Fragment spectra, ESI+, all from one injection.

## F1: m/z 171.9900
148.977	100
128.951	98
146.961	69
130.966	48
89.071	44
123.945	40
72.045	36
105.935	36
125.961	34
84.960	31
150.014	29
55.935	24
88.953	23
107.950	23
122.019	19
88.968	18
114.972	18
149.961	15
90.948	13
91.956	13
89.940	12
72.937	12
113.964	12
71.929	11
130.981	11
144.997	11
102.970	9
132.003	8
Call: Likely inorganic or metal-containing ion. Elutes at 0.3 min.

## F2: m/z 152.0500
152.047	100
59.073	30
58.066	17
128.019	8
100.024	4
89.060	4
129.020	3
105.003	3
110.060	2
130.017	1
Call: Unknown. Elutes at 0.1 min.

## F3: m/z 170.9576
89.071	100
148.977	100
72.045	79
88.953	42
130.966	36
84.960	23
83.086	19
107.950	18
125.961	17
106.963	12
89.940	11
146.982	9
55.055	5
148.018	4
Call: Unassigned. Elutes at 1.0 min.

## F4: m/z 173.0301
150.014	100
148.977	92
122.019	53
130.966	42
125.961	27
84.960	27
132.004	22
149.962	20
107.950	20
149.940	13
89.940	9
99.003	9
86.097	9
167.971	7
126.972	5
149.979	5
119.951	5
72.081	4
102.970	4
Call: Likely inorganic or metal-containing ion. Elutes at 0.2 min.

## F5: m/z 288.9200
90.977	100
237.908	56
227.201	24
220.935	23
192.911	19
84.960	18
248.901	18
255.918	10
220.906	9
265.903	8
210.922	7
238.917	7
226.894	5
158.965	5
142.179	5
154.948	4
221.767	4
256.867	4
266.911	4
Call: Likely inorganic or metal-containing ion. Elutes at 0.1 min.

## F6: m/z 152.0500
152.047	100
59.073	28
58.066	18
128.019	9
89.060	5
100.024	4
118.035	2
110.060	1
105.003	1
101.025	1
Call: No confident match or formula. Elutes at 1.1 min.

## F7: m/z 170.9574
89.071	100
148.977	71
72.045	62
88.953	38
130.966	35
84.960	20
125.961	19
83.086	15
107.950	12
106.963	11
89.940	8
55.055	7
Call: Unknown. Elutes at 0.2 min.

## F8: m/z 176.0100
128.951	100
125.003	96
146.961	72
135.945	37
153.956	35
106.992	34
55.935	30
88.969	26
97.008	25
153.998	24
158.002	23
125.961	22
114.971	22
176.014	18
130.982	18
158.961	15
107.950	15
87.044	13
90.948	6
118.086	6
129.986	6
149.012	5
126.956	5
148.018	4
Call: Unassigned. Elutes at 0.3 min.

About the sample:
Mass spectrometer: Q Exactive
Run type: blank
Method: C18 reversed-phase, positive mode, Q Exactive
Data set: SEED - Hyperbaric
Keywords: stool
